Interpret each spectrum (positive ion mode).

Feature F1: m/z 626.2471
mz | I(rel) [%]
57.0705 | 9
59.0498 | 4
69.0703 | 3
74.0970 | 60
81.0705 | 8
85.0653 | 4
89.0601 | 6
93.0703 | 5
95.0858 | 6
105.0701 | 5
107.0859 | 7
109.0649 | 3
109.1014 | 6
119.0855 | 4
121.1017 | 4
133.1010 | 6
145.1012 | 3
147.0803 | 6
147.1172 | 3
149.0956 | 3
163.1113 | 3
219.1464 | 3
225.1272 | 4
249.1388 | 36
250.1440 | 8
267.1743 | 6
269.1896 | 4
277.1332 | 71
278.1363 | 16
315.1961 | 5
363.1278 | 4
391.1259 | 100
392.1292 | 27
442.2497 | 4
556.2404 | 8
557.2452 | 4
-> Tentative formulas, best first: C33H37N3NaO8+, score 0.62. The first would be C33H37N3O8 as [M+Na]+. Assuming C33H37N3NaO8+: peaks explained: 391.1259 C20H20N2NaO5+, 277.1332 C18H17N2O+, 74.0970 C4H12N+. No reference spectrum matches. tR 9.3 min.

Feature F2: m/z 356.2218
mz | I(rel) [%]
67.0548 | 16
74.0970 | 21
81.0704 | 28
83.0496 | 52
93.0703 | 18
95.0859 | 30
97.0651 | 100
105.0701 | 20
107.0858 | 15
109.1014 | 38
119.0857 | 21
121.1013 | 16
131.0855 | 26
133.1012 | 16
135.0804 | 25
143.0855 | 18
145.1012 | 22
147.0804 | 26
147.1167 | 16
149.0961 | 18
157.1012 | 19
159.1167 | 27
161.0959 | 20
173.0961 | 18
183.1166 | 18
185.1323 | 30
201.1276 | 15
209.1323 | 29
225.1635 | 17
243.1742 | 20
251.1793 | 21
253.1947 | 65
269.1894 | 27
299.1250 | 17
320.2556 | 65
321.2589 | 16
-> Main product ions: 253.1947 C19H25+, 185.1323 C14H17+, 109.1014 C8H13+, 97.0651 C6H9O+, 95.0859 C7H11+, 83.0496 C5H7O+. Ion formula probably C22H30NO3+. tR 9.3 min.

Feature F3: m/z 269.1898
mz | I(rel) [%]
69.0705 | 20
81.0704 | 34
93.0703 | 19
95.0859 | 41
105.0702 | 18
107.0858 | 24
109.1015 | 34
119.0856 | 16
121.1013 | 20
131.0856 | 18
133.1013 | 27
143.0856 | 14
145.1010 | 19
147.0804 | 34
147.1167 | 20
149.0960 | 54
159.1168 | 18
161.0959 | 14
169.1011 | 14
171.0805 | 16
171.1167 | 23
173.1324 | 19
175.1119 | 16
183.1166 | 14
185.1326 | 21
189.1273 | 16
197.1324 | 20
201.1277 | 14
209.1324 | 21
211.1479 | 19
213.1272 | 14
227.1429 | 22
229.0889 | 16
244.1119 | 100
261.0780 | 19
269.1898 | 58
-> Neutral losses: C3H6 to 227.1429, C4H8 to 213.1272, C5H8 to 201.1277. Main product ions: 149.0960 C10H13O+, 147.0804 C10H11O+, 109.1015 C8H13+, 107.0858 C8H11+, 95.0859 C7H11+, 81.0704 C6H9+. Composition C19H25O+; not identified further. tR 9.3 min.

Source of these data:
Source given for the study: environmental samples
Instrument: Q Exactive HF
Preparation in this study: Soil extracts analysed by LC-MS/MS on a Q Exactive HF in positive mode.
Material: forest soil
Setting: forest
Method: positive mode LC-MS/MS, Q Exactive HF
Project: Tuebingen Forest Soil Meta-Metabolome
